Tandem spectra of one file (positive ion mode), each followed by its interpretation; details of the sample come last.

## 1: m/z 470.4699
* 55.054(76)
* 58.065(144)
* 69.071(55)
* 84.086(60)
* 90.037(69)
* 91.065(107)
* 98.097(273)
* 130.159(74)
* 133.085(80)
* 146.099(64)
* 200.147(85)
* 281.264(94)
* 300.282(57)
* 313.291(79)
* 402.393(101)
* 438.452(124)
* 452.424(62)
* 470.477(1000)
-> Not annotated. Observed at 1047 s.

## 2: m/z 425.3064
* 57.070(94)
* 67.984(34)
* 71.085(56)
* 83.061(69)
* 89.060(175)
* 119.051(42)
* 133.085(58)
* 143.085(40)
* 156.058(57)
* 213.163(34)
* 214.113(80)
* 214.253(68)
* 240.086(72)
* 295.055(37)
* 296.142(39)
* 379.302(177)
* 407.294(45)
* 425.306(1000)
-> Neutral losses: H2O to 407.294, CH2O2 to 379.302. Observed at 1051 s.

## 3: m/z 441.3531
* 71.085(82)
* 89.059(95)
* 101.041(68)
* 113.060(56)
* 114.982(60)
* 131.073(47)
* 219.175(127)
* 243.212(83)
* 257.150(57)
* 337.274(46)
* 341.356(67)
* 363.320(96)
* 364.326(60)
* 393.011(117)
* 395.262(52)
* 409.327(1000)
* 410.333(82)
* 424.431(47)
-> Neutral losses: CH4O to 409.327. Observed at 1052 s.

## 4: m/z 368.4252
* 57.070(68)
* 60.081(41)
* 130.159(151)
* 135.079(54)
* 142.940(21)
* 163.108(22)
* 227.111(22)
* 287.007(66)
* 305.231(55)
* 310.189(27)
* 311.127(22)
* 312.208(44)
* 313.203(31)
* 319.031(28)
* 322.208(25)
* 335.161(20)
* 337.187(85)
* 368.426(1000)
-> No annotation. Observed at 1053 s.

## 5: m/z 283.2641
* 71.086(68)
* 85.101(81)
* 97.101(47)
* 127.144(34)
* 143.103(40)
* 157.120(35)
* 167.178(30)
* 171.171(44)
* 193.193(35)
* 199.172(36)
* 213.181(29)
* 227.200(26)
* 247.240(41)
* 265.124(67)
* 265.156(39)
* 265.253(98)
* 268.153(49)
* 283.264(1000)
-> Ion formula C18H35O2+; adduct and structure open. Observed at 1057 s.

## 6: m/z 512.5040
* 57.071(60) C4H9+
* 75.027(24)
* 95.085(43) C7H11+
* 109.102(37) C8H13+
* 112.120(26)
* 133.086(123)
* 144.081(52)
* 174.127(23)
* 177.110(99)
* 242.901(35)
* 256.263(245) C16H34NO+
* 270.029(27)
* 274.273(30) C16H36NO2+
* 283.169(37)
* 283.264(215) C18H35O2+
* 327.200(36)
* 340.293(160)
* 512.502(1000) C32H66NO3+ (precursor)
-> Best ion formula, uncertain: C32H66NO3+. This scan alone may not settle the call. Estimated probability 0.78. Observed at 1057 s.

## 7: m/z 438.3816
* 57.070(25)
* 71.085(53) C5H11+
* 73.063(25)
* 89.060(1000)
* 107.071(32)
* 115.053(28)
* 116.076(16)
* 127.149(34)
* 133.087(898)
* 151.099(80)
* 177.112(135)
* 183.211(29)
* 195.122(55) C8H19O5+
* 228.236(35)
* 239.149(736) C10H23O6+ (C13H29N lost)
* 240.152(32)
* 322.218(17)
* 371.165(19)
-> Likely formula C23H48O6 ([M+NH4]+, ion C23H52NO6+). Class: Organooxygen compounds. This scan alone may not settle the call. Estimated probability 0.86. Observed at 1058 s.
Chance of each structure for C23H48O6 [M+NH4]+: 0.17 2-[2-[2-[2-(2-tridecoxyethoxy)ethoxy]ethoxy]ethoxy]ethanol, CCCCCCCCCCCCCOCCOCCOCCOCCOCCO; 0.04 CCCCCCCCCCCC(C)OCCOCCOCCOCCOCCO (in silico); 0.79 something else

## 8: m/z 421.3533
* 102.028(13)
* 133.090(6)
* 171.135(33)
* 237.080(29)
* 239.150(520) C10H23O6+ (C13H26 lost)
* 239.249(15)
* 239.960(9)
* 240.143(19)
* 293.246(33)
* 357.107(38)
* 358.041(23)
* 389.130(46)
* 389.200(43)
* 389.257(8)
* 404.357(18)
* 404.823(26)
* 421.352(1000) C23H49O6+ (precursor)
-> Best ion formula, uncertain: C23H49O6+. Another ion of the same compound would help confirm this. Estimated probability 0.60. Observed at 1060 s.

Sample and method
Source: Mus musculus
Mass spectrometer: 6545 Q-TOF LC/MS
Preparation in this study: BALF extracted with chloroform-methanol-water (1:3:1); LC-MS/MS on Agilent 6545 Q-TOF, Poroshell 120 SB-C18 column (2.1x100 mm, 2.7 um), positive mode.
Latitude and longitude as deposited: 40.00 N, 83.02 W
Extract: chloroform-methanol-water (1:3:1)
Health: ARDS model
Material: bronchoalveolar lavage fluid
Treatment: sham (no EV treatment)
Study: Metadata upload MSV000089900 -GNPS - Untargeted metabolomics of mice BALF (treatment of ARDS with engineered EVs) (POSITIVE mode)
MassIVE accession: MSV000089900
